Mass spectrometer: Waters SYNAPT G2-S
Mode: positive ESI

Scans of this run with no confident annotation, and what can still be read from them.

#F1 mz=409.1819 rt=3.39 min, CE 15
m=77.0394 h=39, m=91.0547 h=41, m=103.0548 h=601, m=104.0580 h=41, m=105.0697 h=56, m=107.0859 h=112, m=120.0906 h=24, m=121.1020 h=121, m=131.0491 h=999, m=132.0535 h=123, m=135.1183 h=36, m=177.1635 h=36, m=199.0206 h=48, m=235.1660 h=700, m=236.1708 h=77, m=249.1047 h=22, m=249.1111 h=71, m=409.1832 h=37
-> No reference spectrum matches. No confident formula. By mass alone: 121.1020 C9H13+, 107.0859 C8H11+, 103.0548 C8H7+.

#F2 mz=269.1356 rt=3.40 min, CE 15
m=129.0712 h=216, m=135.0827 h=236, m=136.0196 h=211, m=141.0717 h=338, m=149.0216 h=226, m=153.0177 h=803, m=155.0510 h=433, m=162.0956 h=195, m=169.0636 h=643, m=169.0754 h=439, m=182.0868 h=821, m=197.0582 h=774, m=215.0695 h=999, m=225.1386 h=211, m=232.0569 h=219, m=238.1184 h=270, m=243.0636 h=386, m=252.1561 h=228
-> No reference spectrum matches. No confident formula.

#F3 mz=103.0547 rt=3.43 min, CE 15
m=61.0200 h=75, m=77.0386 h=384 C6H5+ (C2H2 lost), m=78.0427 h=18, m=91.9230 h=54, m=91.9645 h=23, m=103.0547 h=999 C8H7+ (precursor)
-> Ion formula probably C8H7+.

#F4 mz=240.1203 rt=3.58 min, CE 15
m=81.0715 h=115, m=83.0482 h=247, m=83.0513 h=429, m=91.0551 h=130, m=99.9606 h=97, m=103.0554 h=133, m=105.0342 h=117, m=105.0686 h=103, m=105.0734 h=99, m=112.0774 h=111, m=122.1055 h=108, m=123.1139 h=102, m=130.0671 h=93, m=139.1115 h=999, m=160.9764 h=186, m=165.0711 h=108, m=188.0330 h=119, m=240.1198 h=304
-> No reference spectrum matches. No confident formula.

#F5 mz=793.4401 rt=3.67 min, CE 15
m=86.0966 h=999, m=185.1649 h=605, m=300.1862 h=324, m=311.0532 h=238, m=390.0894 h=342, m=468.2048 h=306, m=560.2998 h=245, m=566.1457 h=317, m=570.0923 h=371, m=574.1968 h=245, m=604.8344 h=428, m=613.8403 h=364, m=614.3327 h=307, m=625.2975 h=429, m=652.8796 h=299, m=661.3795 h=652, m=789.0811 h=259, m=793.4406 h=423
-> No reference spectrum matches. No confident formula. By mass alone: 86.0966 C5H12N+. The spectrum may be mixed.

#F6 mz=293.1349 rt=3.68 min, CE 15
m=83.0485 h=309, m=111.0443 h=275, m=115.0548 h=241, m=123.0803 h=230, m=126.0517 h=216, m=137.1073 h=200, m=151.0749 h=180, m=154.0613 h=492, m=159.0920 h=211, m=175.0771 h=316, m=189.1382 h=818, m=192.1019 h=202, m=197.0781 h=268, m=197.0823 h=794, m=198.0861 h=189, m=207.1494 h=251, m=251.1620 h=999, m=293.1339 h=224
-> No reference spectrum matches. No confident formula. By mass alone: 137.1073 C8H13N2+, 115.0548 C9H7+.

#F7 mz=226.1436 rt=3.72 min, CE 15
m=67.0549 h=123 C5H7+, m=79.0553 h=147 C6H7+, m=81.0702 h=83 C6H9+, m=91.0551 h=472 C7H7+, m=95.0184 h=207, m=103.0546 h=112 C8H7+, m=105.0699 h=999 C8H9+, m=106.0732 h=82, m=107.0855 h=230 C8H11+, m=109.1020 h=565 C8H13+, m=110.1053 h=101, m=133.1006 h=661 C10H13+ (C2H7NO3 lost), m=134.1045 h=95, m=151.1112 h=222 C10H15O+ (C2H5NO2 lost), m=153.0703 h=81, m=155.0614 h=130, m=181.0599 h=118, m=209.0460 h=160
-> Ion formula probably C12H20NO3+.

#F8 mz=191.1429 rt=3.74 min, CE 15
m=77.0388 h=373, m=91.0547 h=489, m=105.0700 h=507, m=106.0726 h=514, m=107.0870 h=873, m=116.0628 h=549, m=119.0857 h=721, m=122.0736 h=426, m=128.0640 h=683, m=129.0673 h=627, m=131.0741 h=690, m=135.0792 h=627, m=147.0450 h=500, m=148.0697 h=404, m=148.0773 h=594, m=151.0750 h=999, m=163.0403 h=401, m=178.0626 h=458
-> Ion formula probably C13H19O+. Much of the strong signal is not assigned to this ion.

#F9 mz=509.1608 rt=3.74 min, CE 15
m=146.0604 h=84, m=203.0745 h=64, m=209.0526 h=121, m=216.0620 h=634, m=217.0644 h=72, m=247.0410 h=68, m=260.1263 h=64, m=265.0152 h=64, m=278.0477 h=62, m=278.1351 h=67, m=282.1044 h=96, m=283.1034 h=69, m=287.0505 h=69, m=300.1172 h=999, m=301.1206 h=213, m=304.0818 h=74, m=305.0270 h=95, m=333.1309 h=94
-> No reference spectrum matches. Candidate ion formulas, none certain: C19H29N2O14+ (100% of fragment height).

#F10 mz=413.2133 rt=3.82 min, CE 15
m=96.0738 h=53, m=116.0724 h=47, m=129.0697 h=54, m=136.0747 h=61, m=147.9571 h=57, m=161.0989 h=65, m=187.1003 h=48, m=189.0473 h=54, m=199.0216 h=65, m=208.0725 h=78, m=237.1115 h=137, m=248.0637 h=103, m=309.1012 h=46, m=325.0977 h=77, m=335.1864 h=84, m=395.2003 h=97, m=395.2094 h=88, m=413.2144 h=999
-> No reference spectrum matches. No confident formula. Mass differences fit H2O to 395.2003.

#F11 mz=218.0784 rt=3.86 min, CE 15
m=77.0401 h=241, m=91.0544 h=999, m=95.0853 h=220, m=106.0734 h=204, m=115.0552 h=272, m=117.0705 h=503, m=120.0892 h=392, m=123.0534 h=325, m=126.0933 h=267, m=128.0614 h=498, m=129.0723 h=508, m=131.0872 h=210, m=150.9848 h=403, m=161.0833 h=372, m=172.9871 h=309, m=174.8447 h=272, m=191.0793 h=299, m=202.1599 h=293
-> Ion formula probably C10H13NNaO3+. Another ion of the same compound would help confirm this. Much of the strong signal is not assigned to this ion.

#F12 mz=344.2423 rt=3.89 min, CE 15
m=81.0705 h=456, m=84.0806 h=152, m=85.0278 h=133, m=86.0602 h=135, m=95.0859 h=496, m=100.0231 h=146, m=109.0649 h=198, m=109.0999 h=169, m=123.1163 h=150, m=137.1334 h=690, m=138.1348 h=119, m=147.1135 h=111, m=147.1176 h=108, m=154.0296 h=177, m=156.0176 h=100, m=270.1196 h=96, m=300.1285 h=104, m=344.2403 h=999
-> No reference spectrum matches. No confident formula. By mass alone: 147.1176 C11H15+, 137.1334 C10H17+, 95.0859 C7H11+, 86.0602 C4H8NO+, 84.0806 C5H10N+, 81.0705 C6H9+.

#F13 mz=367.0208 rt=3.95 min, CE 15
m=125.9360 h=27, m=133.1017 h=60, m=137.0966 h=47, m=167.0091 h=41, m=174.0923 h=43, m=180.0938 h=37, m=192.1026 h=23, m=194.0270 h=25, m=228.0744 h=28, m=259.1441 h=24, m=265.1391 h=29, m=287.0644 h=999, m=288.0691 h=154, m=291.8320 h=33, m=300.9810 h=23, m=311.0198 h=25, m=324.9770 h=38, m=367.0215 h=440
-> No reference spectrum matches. No confident formula. Mass differences fit SO3 to 287.0644. By mass alone: 133.1017 C10H13+.

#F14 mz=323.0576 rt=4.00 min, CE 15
m=67.0563 h=184, m=103.0548 h=218 C8H7+, m=105.0702 h=449 C8H9+, m=107.0496 h=527 C7H7O+, m=115.0543 h=404 C9H7+, m=123.0445 h=883 C7H7O2+, m=124.0465 h=73, m=130.0648 h=130, m=131.0495 h=233 C9H7O+, m=133.0651 h=999 C9H9O+, m=134.0687 h=264, m=137.0595 h=77 C8H9O2+, m=150.0944 h=76, m=153.0928 h=87, m=166.1260 h=92, m=195.0389 h=72, m=232.1104 h=77, m=312.2399 h=95
-> C15H15O6S+; most likely C15H14O6S as [M+H]+. No structure assigned.
Ranked candidates for C15H14O6S [M+H]+: O=S(=O)(O)Oc1ccc(C2COc3cc(O)ccc3C2)cc1 (0.25); not listed (0.75)

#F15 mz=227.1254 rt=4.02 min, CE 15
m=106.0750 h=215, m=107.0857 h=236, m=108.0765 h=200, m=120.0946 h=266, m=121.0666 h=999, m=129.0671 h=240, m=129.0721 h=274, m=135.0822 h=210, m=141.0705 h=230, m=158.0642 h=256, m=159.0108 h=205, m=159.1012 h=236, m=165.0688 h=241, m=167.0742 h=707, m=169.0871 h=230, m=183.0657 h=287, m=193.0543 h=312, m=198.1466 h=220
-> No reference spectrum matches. No confident formula.
